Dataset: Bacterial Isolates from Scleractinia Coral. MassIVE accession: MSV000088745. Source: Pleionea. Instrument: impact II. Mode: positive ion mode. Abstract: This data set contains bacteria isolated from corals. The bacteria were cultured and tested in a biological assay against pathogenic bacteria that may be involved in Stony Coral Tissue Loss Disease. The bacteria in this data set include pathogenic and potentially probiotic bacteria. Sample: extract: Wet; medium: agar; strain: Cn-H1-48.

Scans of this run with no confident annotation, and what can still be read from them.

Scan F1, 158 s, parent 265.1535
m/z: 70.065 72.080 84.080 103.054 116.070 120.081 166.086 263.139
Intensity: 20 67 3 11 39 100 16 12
C14H21N2O3+; most likely C14H20N2O3 as [M+H]+. No structure assigned. (p = 0.96).
Candidates for C14H20N2O3 [M+H]+, with the chance of each: Valylphenylalanine, CC(C)C(N)C(=O)NC(Cc1ccccc1)C(=O)O 0.10; none of these 0.90
Annotated peaks: 166.086: C9H12NO2+ (loss of C5H9NO); 120.081: C8H10N+ (loss of C6H11NO3); 116.070: C5H10NO2+ (loss of C9H11NO); 103.054: C8H7+ (loss of C6H14N2O3); 72.080: C4H10N+ (loss of C10H11NO3); 70.065: C4H8N+ (loss of C10H13NO3)

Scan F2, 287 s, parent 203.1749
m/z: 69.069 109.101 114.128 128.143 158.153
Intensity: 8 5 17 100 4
C10H23N2O2+; most likely C10H22N2O2 as [M+H]+. No structure assigned. (p = 0.73).
Candidates for C10H22N2O2 [M+H]+, with the chance of each: 3-amino-2-hydroxydecanamide, CCCCCCCC(N)C(O)C(N)=O 0.19; none of these 0.81
Annotated peaks: 158.153: C9H20NO+ (loss of CH3NO); 128.143: C8H18N+ (loss of C2H5NO2); 114.128: C7H16N+ (loss of C3H7NO2); 109.101: C8H13+ (loss of C2H10N2O2); 69.069: C5H9+ (loss of C5H14N2O2)

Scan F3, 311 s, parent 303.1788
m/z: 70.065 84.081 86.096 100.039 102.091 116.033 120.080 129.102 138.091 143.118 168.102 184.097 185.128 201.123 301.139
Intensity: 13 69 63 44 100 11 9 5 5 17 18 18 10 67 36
Low-mass fragments fit 120.080 C8H10N+, 100.039 C4H6NO2+, 86.096 C5H12N+, 84.081 C5H10N+, 70.065 C4H8N+. Possible markers: 86.096 (leucine or isoleucine immonium), 84.081 (lysine or pipecolate immonium).

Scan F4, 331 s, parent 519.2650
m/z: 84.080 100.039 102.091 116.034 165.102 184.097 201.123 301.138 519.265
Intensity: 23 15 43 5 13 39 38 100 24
Low-mass fragments fit 100.039 C4H6NO2+, 84.080 C5H10N+. Possible markers: 84.080 (lysine or pipecolate immonium).

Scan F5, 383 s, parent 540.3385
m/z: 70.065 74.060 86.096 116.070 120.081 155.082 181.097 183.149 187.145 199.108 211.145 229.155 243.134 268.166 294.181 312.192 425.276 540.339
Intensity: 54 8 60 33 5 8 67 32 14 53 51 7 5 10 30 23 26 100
Best ion formula, uncertain: C26H46N5O7+. (p = 0.87).
Candidates for C26H45N5O7 [M+H]+, with the chance of each: CCC(C)C(NC(=O)C(NC(=O)C1CCCN1C(=O)C(N)CC(C)C)C(C)O)C(=O)N1CCCC1C(=O)O (in silico) 0.11; CCC(C)C(N)C(=O)N1CCCC1C(=O)N1CCCC1C(=O)NC(CC(C)C)C(=O)NC(C(=O)O)C(C)O 0.07; CCC(C)C(NC(=O)C(CC(C)C)NC(=O)C1CCCN1)C(=O)NC(C(=O)N1CCCC1C(=O)O)C(C)O (in silico) 0.04; none of these 0.78
Annotated peaks: 540.339: C26H46N5O7+ (precursor); 425.276: C21H37N4O5+ (loss of C5H9NO2); 312.192: C15H26N3O4+; 294.181: C15H24N3O3+; 268.166: C13H22N3O3+; 243.134: C11H19N2O4+; 229.155: C11H21N2O3+; 211.145: C11H19N2O2+; 199.108: C9H15N2O3+; 187.145: C9H19N2O2+; 183.149: C10H19N2O+; 181.097: C9H13N2O2+; 155.082: C7H11N2O2+; 120.081: C8H10N+; 116.070: C5H10NO2+; 86.096: C5H12N+; 74.060: C3H8NO+; 70.065: C4H8N+

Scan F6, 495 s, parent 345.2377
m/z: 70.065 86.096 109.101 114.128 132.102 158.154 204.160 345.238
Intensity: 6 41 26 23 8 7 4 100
Candidate ion formulas, none certain: C17H33N2O5+ (score 0.70, explains 100%). The first would be C17H32N2O5 as [M+H]+. Under C17H33N2O5+: assigned ions: 204.160 C10H22NO3+, 158.154 C9H20NO+, 132.102 C6H14NO2+, 114.128 C7H16N+, 109.101 C8H13+, 86.096 C5H12N+, 70.065 C4H8N+.

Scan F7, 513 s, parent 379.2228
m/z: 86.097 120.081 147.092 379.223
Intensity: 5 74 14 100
Best ion formula, uncertain: C20H31N2O5+. (p = 0.55).
Candidates for C20H30N2O5 [M+H]+, with the chance of each: CC(C)CC(NC(=O)C(Cc1ccccc1)NC(=O)OC(C)(C)C)C(=O)O 0.33; none of these 0.67
Annotated peaks: 379.223: C20H31N2O5+ (precursor); 147.092: C9H11N2+; 120.081: C8H10N+; 86.097: C5H12N+

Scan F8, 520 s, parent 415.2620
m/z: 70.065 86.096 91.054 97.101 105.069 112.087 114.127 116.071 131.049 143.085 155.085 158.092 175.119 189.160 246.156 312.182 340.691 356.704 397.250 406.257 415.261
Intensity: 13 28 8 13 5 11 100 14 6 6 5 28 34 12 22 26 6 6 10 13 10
Losses from the precursor: H2O to 397.250. Low-mass fragments fit 143.085 C11H11+, 116.071 C5H10NO2+, 114.127 C7H16N+, 112.087 C5H10N3+, 97.101 C7H13+, 91.054 C7H7+, 86.096 C5H12N+, 70.065 C4H8N+. Possible markers: 86.096 (leucine or isoleucine immonium).

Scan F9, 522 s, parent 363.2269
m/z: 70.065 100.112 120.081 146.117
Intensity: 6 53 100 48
C20H31N2O4+; most likely C20H30N2O4 as [M+H]+. No structure assigned. (p = 0.74).
Annotated peaks: 146.117: C7H16NO2+; 120.081: C8H10N+; 100.112: C6H14N+; 70.065: C4H8N+

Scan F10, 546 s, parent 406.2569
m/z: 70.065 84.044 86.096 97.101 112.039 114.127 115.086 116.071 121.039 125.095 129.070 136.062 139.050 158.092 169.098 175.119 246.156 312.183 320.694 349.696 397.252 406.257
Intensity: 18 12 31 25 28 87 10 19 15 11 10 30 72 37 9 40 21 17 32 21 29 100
Low-mass fragments fit 139.050 C6H7N2O2+, 129.070 C10H9+, 116.071 C5H10NO2+, 115.086 C5H11N2O+, 114.127 C7H16N+, 112.039 C5H6NO2+, 97.101 C7H13+, 86.096 C5H12N+, 84.044 C4H6NO+, 70.065 C4H8N+. Possible markers: 86.096 (leucine or isoleucine immonium), 70.065 (proline immonium).

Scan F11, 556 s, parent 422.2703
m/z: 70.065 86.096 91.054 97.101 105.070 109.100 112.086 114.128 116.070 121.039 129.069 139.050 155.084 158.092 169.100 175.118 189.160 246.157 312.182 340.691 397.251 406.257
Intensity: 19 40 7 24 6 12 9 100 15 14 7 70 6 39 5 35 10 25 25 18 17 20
Low-mass fragments fit 169.100 C13H13+, 139.050 C6H7N2O2+, 116.070 C5H10NO2+, 114.128 C7H16N+, 112.086 C5H10N3+, 109.100 C8H13+, 105.070 C8H9+, 97.101 C7H13+, 91.054 C7H7+, 86.096 C5H12N+, 70.065 C4H8N+. Possible markers: 86.096 (leucine or isoleucine immonium), 70.065 (proline immonium).

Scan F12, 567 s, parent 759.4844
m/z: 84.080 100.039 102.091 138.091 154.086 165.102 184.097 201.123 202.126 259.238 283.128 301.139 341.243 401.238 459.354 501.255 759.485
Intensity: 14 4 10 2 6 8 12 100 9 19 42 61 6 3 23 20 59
Best ion formula, uncertain: C36H67N6O11+. (p = 0.66).
Annotated peaks: 759.485: C36H67N6O11+ (precursor); 501.255: C22H37N4O9+; 459.354: C23H47N4O5+; 259.238: C14H31N2O2+; 201.123: C9H17N2O3+; 184.097: C9H14NO3+; 165.102: C9H13N2O+; 154.086: C8H12NO2+; 102.091: C5H12NO+; 100.039: C4H6NO2+; 84.080: C5H10N+

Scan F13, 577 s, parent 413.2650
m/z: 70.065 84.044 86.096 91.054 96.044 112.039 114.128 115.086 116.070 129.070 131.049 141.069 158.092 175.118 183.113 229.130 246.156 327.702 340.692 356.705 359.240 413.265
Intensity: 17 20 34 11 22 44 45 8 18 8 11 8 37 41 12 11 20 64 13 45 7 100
Low-mass fragments fit 158.092 C6H12N3O2+, 141.069 C11H9+, 129.070 C10H9+, 116.070 C5H10NO2+, 115.086 C5H11N2O+, 114.128 C7H16N+, 112.039 C5H6NO2+, 91.054 C7H7+, 86.096 C5H12N+, 84.044 C4H6NO+, 70.065 C4H8N+. Possible markers: 91.054 (benzyl or tropylium), 86.096 (leucine or isoleucine immonium), 84.044 (glutamate or glutamine fragment).

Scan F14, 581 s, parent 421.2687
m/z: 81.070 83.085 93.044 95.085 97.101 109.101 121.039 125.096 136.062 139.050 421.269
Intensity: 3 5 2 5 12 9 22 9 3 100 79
Candidate ion formulas, none certain: C23H37N2O5+ (score 0.69, explains 93%). The first would be C23H36N2O5 as [M+H]+. Under C23H37N2O5+: assigned ions: 139.050 C6H7N2O2+, 125.096 C8H13O+, 121.039 C6H5N2O+, 109.101 C8H13+, 97.101 C7H13+, 95.085 C7H11+, 83.085 C6H11+.

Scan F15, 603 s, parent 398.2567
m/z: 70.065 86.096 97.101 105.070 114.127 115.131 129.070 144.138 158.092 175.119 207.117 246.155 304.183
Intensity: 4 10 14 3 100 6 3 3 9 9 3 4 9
Low-mass fragments fit 114.127 C7H16N+, 97.101 C7H13+, 86.096 C5H12N+.

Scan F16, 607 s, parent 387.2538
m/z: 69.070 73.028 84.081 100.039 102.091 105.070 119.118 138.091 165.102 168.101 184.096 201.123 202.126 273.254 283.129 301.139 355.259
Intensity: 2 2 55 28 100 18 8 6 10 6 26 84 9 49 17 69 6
Low-mass fragments fit 119.118 C5H15N2O+, 105.070 C8H9+, 100.039 C4H6NO2+, 84.081 C5H10N+. Possible markers: 84.081 (lysine or pipecolate immonium).

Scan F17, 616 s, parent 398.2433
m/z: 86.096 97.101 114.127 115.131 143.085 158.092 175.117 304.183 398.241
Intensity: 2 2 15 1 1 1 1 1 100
Tentatively CC(C)(C)C(=O)Nc1cc(NC(=O)C(C)(C)C)cc(NC(=O)C(C)(C)C)c1 (C21H33N3O3, [M+Na]+). Another ion of the same compound would help confirm this. (p = 0.61).
Annotated peaks: 398.241: C21H33N3NaO3+ (precursor); 158.092: C6H12N3O2+; 114.127: C7H16N+; 97.101: C7H13+; 86.096: C5H12N+

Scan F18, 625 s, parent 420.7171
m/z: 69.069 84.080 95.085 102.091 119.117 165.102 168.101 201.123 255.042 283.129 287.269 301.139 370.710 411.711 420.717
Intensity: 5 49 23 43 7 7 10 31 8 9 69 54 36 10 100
Low-mass fragments fit 119.117 C5H15N2O+, 95.085 C7H11+, 84.080 C5H10N+. Possible markers: 84.080 (lysine or pipecolate immonium).

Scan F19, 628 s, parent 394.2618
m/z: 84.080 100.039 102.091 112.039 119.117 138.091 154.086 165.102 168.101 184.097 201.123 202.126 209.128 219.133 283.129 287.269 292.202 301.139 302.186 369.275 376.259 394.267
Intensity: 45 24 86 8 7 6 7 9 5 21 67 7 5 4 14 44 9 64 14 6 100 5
Low-mass fragments fit 119.117 C5H15N2O+, 112.039 C5H6NO2+, 100.039 C4H6NO2+, 84.080 C5H10N+. Possible markers: 84.080 (lysine or pipecolate immonium).

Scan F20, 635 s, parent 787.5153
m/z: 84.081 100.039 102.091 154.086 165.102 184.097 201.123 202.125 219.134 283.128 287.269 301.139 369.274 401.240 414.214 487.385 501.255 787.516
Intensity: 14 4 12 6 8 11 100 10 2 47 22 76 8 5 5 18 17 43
Best ion formula, uncertain: C38H71N6O11+. (p = 0.54).
Annotated peaks: 787.516: C38H71N6O11+ (precursor); 501.255: C22H37N4O9+; 487.385: C25H51N4O5+; 287.269: C16H35N2O2+; 201.123: C9H17N2O3+; 184.097: C9H14NO3+; 165.102: C9H13N2O+; 154.086: C8H12NO2+; 102.091: C5H12NO+; 100.039: C4H6NO2+; 84.081: C5H10N+

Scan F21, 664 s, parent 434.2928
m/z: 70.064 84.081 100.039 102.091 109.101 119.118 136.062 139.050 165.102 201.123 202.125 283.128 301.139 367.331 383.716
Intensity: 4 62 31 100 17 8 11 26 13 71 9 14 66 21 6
Low-mass fragments fit 139.050 C6H7N2O2+, 119.118 C5H15N2O+, 109.101 C8H13+, 100.039 C4H6NO2+, 84.081 C5H10N+. Possible markers: 84.081 (lysine or pipecolate immonium).

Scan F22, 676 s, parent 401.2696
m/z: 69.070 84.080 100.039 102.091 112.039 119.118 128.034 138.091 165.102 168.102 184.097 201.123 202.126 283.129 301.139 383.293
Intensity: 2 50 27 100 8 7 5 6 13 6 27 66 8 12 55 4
Low-mass fragments fit 128.034 C5H6NO3+, 119.118 C5H15N2O+, 112.039 C5H6NO2+, 100.039 C4H6NO2+, 84.080 C5H10N+. Possible markers: 84.080 (lysine or pipecolate immonium).
